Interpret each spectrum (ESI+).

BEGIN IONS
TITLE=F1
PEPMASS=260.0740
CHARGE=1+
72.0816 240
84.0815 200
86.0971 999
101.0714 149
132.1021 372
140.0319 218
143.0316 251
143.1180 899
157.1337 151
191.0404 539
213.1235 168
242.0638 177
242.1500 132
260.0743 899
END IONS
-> Best ion formula, uncertain: C8H15NNaO7+. Eluted at 8.0 min.
Peak assignments: 260.0743: precursor; 242.0638: C8H13NNaO6+ (H2O lost); 143.0316: C4H8NaO4+; 140.0319: C4H7NNaO3+; 132.1021: C6H14NO2+; 86.0971: C5H12N+; 84.0815: C5H10N+; 72.0816: C4H10N+

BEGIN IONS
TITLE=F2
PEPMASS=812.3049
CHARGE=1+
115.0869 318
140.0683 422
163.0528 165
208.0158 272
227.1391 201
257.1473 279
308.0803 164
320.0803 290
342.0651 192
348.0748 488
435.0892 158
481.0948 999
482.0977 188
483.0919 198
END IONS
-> Small ions: 115.0869 C5H11N2O+. No formula scored well. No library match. Eluted at 8.4 min.

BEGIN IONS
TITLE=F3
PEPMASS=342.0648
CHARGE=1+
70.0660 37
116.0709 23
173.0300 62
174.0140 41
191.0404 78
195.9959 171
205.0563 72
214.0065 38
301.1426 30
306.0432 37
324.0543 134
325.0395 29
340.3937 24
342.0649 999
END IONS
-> Neutral losses: NH3 to 325.0395, H2O to 324.0543. Small ions: 116.0709 C5H10NO2+. No formula scored well. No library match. Eluted at 8.1 min.

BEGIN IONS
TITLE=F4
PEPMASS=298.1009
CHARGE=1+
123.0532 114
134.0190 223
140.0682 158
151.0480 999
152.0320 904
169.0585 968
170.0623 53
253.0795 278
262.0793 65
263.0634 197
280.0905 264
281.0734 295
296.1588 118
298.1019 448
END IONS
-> [M+Na]+ of C10H17N3O6, probably gamma-Glutamylglutamine, NC(=O)CCC(NC(=O)CCC(N)C(=O)O)C(=O)O. Class: Carboxylic acids and derivatives. Eluted at 8.1 min.
Peak assignments: 298.1019: precursor; 280.0905: C10H15N3NaO5+ (H2O lost); 253.0795: C9H14N2NaO5+ (CH3NO lost); 169.0585: C5H10N2NaO3+; 152.0320: C5H7NNaO3+; 151.0480: C5H8N2NaO2+; 140.0682: C5H11NNaO2+; 123.0532: C4H8N2NaO+
Structure candidates for C10H17N3O6 [M+Na]+, most likely first: 0.83 gamma-Glutamylglutamine, NC(=O)CCC(NC(=O)CCC(N)C(=O)O)C(=O)O; 0.17 something else

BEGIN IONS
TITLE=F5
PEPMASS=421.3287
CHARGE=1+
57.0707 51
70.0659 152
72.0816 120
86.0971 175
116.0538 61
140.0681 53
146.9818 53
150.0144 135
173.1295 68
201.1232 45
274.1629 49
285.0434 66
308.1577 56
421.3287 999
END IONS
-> Small ions: 86.0971 C5H12N+. No formula scored well. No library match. Eluted at 8.1 min.

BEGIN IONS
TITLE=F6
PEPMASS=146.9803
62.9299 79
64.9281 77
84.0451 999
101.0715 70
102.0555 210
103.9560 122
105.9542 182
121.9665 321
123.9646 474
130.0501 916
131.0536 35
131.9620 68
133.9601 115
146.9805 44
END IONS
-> No formula scored well. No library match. Eluted at 8.4 min.

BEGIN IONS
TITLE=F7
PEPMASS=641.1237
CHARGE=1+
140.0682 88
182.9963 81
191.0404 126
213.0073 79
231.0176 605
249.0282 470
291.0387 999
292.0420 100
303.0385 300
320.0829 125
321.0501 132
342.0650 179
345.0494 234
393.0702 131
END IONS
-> No formula scored well. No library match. Eluted at 8.3 min.

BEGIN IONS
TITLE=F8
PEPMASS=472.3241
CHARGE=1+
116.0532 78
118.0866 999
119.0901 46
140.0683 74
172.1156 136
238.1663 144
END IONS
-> Candidate ion formulas, none certain: C29H46NO2S+ (score 0.55, explains 48%). The first would be C29H45NO2S as [M+H]+. If C29H46NO2S+: fragment formulas: 172.1156 C9H18NS+, 118.0866 C5H12NO2+, 116.0532 C5H10NS+. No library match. Eluted at 8.3 min.

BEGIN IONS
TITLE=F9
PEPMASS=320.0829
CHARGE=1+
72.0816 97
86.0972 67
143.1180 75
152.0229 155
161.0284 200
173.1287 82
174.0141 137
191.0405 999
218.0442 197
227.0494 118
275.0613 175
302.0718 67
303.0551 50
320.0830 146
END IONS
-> Neutral losses: CH3NO to 275.0613, C5H7NO3 to 191.0405. Candidate ion formulas, none certain: C11H19N3O4PS+ (score 0.16, explains 57%). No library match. Eluted at 8.1 min.

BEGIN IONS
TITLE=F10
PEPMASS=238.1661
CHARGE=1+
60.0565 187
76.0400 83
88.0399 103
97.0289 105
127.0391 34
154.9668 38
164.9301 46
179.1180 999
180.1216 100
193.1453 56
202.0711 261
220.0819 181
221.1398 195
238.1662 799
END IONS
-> Best ion formula, uncertain: C11H20N5O+. This spectrum alone may not be enough to confirm it. Eluted at 8.0 min.
Peak assignments: 238.1662: precursor; 193.1453: C10H17N4+ (CH3NO lost); 179.1180: C10H15N2O+ (CH5N3 lost)
Structure candidates for C11H19N5O [M+H]+, most likely first: 0.39 Argvalin, CC(C)c1ncc(CCCN=C(N)N)[nH]c1=O; 0.61 something else

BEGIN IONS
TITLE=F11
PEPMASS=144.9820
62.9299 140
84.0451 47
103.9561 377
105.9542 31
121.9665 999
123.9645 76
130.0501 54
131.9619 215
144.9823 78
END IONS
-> Likely inorganic or metal-containing ion. Eluted at 8.4 min.

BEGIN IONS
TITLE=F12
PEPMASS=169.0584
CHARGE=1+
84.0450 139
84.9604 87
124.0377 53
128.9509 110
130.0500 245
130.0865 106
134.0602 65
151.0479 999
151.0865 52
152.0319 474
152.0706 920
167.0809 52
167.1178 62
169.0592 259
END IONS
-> Tentatively Glutamine, NC(=O)CCC(N)C(=O)O (C5H10N2O3, [M+Na]+). Class: Carboxylic acids and derivatives. Eluted at 8.0 min.
Peak assignments: 169.0592: precursor; 152.0319: C5H7NNaO3+ (NH3 lost); 151.0479: C5H8N2NaO2+ (H2O lost); 130.0500: C5H8NO3+ (H2NNa lost); 124.0377: C4H7NNaO2+ (CH3NO lost); 84.0450: C4H6NO+ (CH4NNaO2 lost)
Structure candidates for C5H10N2O3 [M+Na]+, most likely first: 0.64 Glutamine, NC(=O)CCC(N)C(=O)O; 0.36 something else

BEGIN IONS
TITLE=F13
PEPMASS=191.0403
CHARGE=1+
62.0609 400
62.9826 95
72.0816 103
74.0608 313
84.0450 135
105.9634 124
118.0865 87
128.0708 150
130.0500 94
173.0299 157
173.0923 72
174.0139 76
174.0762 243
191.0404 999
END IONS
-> Neutral losses: NH3 to 174.0139, H2O to 173.0299. No formula scored well. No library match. Eluted at 8.3 min.

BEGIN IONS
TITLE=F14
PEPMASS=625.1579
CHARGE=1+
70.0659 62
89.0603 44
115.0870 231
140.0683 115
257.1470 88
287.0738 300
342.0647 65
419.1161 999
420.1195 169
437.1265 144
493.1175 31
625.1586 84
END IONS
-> Likely formula C22H34O19 ([M+Na]+, ion C22H34NaO19+). Class: Organooxygen compounds. Eluted at 8.3 min.
Peak assignments: 625.1586: precursor; 437.1265: C15H26NaO13+; 419.1161: C15H24NaO12+; 287.0738: C10H16NaO8+; 89.0603: C4H9O2+
Structure candidates for C22H34O19 [M+Na]+, most likely first: 0.46 Ribocitrin, O=C(O)CCC(CC(=O)O)(OC1OC(CO)C(OC2OC(CO)C(O)C2OC2OC(CO)C(O)C2O)C1O)C(=O)O; 0.18 O=C(O)CCC(CC(=O)O)(OC1OC(CO)C(OC2OC(CO)C(O)C2O)C1OC1OC(CO)C(O)C1O)C(=O)O; 0.36 something else

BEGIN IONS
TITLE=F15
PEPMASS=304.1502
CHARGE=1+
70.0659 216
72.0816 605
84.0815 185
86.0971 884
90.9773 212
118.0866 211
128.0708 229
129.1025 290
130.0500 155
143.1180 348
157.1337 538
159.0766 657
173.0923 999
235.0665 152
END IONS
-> Best ion formula, uncertain: C12H22N3O6+. Eluted at 8.5 min.
Peak assignments: 173.0923: C7H13N2O3+; 159.0766: C6H11N2O3+; 157.1337: C8H17N2O+; 143.1180: C7H15N2O+; 130.0500: C5H8NO3+; 129.1025: C6H13N2O+; 128.0708: C6H10NO2+; 118.0866: C5H12NO2+; 86.0971: C5H12N+; 84.0815: C5H10N+; 72.0816: C4H10N+; 70.0659: C4H8N+

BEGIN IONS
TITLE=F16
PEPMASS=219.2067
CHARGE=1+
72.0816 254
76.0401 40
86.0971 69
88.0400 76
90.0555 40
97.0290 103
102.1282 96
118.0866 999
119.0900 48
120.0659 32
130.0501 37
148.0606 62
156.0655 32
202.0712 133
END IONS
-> Best ion formula, uncertain: C11H27N2O2+. Eluted at 8.3 min.
Peak assignments: 118.0866: C5H12NO2+; 102.1282: C6H16N+; 88.0400: C3H6NO2+; 86.0971: C5H12N+; 72.0816: C4H10N+

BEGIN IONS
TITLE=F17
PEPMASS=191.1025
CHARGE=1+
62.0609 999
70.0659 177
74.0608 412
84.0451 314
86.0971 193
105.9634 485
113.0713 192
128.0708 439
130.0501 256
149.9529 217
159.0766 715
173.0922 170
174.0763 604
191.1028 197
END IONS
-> Likely formula C7H14N2O4 ([M+H]+, ion C7H15N2O4+). Eluted at 8.5 min.
Peak assignments: 191.1028: precursor; 174.0763: C7H12NO4+ (NH3 lost); 173.0922: C7H13N2O3+ (H2O lost); 159.0766: C6H11N2O3+ (CH4O lost); 130.0501: C5H8NO3+ (C2H7NO lost); 128.0708: C6H10NO2+ (CH5NO2 lost); 113.0713: C5H9N2O+ (C2H6O3 lost); 86.0971: C5H12N+; 84.0451: C4H6NO+; 74.0608: C3H8NO+; 70.0659: C4H8N+; 62.0609: C2H8NO+

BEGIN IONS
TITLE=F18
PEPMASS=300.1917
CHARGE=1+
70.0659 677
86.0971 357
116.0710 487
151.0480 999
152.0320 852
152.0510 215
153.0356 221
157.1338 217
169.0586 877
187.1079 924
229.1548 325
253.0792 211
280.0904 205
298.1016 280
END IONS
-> Best ion formula, uncertain: C14H26N3O4+. This spectrum alone may not be enough to confirm it. Much of the strong signal is not assigned to this ion. Eluted at 8.1 min.

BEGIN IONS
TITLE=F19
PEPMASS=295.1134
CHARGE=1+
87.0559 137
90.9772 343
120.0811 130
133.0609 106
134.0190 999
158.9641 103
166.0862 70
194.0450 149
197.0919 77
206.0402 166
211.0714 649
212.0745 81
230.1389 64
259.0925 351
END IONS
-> Ion formula C10H19N2O8+; adduct and structure open. This scan alone may not settle the call. Eluted at 8.0 min.

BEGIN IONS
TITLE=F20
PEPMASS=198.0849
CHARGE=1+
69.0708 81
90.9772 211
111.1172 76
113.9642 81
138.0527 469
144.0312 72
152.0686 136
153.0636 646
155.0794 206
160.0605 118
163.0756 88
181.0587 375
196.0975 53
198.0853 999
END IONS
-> [M+Na]+ of C6H13N3O3, probably Citrulline, NC(=O)NCCCC(N)C(=O)O. Class: Carboxylic acids and derivatives. Eluted at 8.6 min.
Peak assignments: 198.0853: precursor; 181.0587: C6H10N2NaO3+ (NH3 lost); 155.0794: C5H12N2NaO2+ (HNCO lost); 153.0636: C5H10N2NaO2+ (CH3NO lost); 138.0527: C5H9NNaO2+ (CH4N2O lost); 69.0708: C5H9+
Structure candidates for C6H13N3O3 [M+Na]+, most likely first: 0.82 Citrulline, NC(=O)NCCCC(N)C(=O)O; 0.18 something else

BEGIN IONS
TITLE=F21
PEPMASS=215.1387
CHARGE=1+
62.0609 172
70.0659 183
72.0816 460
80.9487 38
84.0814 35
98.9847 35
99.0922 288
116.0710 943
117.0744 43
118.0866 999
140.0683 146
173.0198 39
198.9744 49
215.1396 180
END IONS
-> Likely formula C10H18N2O3 ([M+H]+, ion C10H19N2O3+). Class: Carboxylic acids and derivatives. Eluted at 8.6 min.
Peak assignments: 215.1396: precursor; 118.0866: C5H12NO2+ (C5H7NO lost); 116.0710: C5H10NO2+ (C5H9NO lost); 99.0922: C5H11N2+; 72.0816: C4H10N+; 70.0659: C4H8N+; 62.0609: C2H8NO+

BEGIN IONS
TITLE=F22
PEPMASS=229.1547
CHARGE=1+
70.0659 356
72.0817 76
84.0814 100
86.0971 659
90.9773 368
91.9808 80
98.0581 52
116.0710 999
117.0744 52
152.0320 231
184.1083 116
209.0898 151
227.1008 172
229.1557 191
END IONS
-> Likely formula C11H20N2O3 ([M+H]+, ion C11H21N2O3+). Eluted at 8.2 min.
Peak assignments: 229.1557: precursor; 116.0710: C5H10NO2+; 86.0971: C5H12N+; 84.0814: C5H10N+; 72.0817: C4H10N+; 70.0659: C4H8N+
Structure candidates for C11H20N2O3 [M+H]+, most likely first: 0.13 Leucylproline, CC(C)CC(N)C(=O)N1CCCC1C(=O)O; 0.09 H-Ile-Pro-OH, CCC(C)C(N)C(=O)N1CCCC1C(=O)O; 0.78 something else

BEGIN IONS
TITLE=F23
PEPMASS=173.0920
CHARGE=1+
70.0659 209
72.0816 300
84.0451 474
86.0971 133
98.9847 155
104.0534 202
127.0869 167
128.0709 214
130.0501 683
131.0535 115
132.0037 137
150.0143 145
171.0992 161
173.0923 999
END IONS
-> Likely formula C7H12N2O3 ([M+H]+, ion C7H13N2O3+). Eluted at 8.4 min.
Peak assignments: 173.0923: precursor; 130.0501: C5H8NO3+ (C2H5N lost); 128.0709: C6H10NO2+ (CH3NO lost); 127.0869: C6H11N2O+ (CH2O2 lost); 86.0971: C5H12N+ (C2HNO3 lost); 84.0451: C4H6NO+ (C3H7NO2 lost); 72.0816: C4H10N+; 70.0659: C4H8N+

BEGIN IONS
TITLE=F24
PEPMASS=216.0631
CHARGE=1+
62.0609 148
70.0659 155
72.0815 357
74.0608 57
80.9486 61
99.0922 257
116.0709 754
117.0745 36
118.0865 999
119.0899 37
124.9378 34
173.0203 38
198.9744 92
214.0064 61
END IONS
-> Tentatively glycerol-3-phosphoethanolamine, NCCOP(=O)(O)OCC(O)CO or a related isomer (C5H14NO6P, [M+H]+). Eluted at 8.6 min.
Peak assignments: 118.0865: C5H12NO2+ (H3PO4 lost); 116.0709: C5H10NO2+ (H5O4P lost); 74.0608: C3H8NO+; 72.0815: C4H10N+; 70.0659: C4H8N+; 62.0609: C2H8NO+
Structure candidates for C5H14NO6P [M+H]+, most likely first: 0.33 glycerol-3-phosphoethanolamine, NCCOP(=O)(O)OCC(O)CO; 0.67 something else

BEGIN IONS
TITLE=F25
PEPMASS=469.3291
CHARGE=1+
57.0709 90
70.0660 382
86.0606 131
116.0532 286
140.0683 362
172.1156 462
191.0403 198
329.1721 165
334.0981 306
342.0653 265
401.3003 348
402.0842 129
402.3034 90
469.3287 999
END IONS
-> Small ions: 86.0606 C4H8NO+. No formula scored well. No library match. Eluted at 8.2 min.

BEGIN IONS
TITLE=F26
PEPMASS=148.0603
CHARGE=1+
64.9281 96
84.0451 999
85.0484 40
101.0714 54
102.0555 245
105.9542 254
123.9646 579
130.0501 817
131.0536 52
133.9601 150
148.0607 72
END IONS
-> [M+H]+ of C5H9NO4; probably glutamic acid, NC(CCC(=O)O)C(=O)O or a near isomer. Class: Carboxylic acids and derivatives. Eluted at 8.1 min.
Peak assignments: 148.0607: precursor; 130.0501: C5H8NO3+ (H2O lost); 102.0555: C4H8NO2+ (CH2O2 lost); 84.0451: C4H6NO+ (CH2O2 + H2O lost)
Structure candidates for C5H9NO4 [M+H]+, most likely first: 0.47 glutamic acid, NC(CCC(=O)O)C(=O)O; 0.53 something else

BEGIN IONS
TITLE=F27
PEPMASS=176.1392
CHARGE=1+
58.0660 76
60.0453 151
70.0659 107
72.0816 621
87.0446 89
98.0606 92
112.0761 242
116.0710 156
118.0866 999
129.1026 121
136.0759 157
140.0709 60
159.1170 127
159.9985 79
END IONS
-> Likely formula C7H17N3O2 ([M+H]+, ion C7H18N3O2+). Class: Carboxylic acids and derivatives. Eluted at 8.5 min.
Peak assignments: 129.1026: C6H13N2O+ (CH5NO lost); 118.0866: C5H12NO2+ (C2H6N2 lost); 116.0710: C5H10NO2+ (C2H8N2 lost); 112.0761: C6H10NO+ (CH8N2O lost); 98.0606: C5H8NO+ (C2H10N2O lost); 87.0446: C4H7O2+ (C3H11N3 lost); 72.0816: C4H10N+; 70.0659: C4H8N+; 60.0453: C2H6NO+; 58.0660: C3H8N+

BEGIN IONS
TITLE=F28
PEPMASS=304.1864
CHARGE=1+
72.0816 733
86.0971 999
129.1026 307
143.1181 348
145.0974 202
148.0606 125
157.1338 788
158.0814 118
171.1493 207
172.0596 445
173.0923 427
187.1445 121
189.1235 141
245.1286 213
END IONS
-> Best ion formula, uncertain: C13H26N3O5+. This spectrum alone may not be enough to confirm it. Eluted at 8.1 min.
Peak assignments: 189.1235: C8H17N2O3+; 187.1445: C9H19N2O2+; 173.0923: C7H13N2O3+; 171.1493: C9H19N2O+; 158.0814: C7H12NO3+; 157.1338: C8H17N2O+; 148.0606: C5H10NO4+; 145.0974: C6H13N2O2+; 143.1181: C7H15N2O+; 129.1026: C6H13N2O+; 86.0971: C5H12N+; 72.0816: C4H10N+

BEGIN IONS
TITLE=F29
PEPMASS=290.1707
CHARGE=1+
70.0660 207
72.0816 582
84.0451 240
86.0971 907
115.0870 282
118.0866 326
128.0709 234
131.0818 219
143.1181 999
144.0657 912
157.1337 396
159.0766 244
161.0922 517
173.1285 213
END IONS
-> Best ion formula, uncertain: C12H24N3O5+. This spectrum alone may not be enough to confirm it. Eluted at 8.5 min.
Peak assignments: 173.1285: C8H17N2O2+; 161.0922: C6H13N2O3+; 159.0766: C6H11N2O3+; 157.1337: C8H17N2O+; 144.0657: C6H10NO3+; 143.1181: C7H15N2O+; 131.0818: C5H11N2O2+; 128.0709: C6H10NO2+; 118.0866: C5H12NO2+; 115.0870: C5H11N2O+; 86.0971: C5H12N+; 84.0451: C4H6NO+; 72.0816: C4H10N+; 70.0660: C4H8N+

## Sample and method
Organism: Streptomyces nojiriensis
Acquired on: Q Exactive HF
Preparation in this study: Culture extract analysed by LC-MS/MS on a Q Exactive HF; HPLC with UV detection at 310 and 420 nm; molecular networking on GNPS.
Material: culture extract
Strain: JCM 3382
Genome: CP071139
Genotype: wild type
Study: LC-MS/MS analaysis of Streptomyces nojiriensis JCM 3382 for secondary metabolite screening
Keywords: Streptomyces nojiriensis JCM 3382, antibiotics, nojirimycin, biosynthetic gene cluster, secondary metabolism, comparative genomics
Accession: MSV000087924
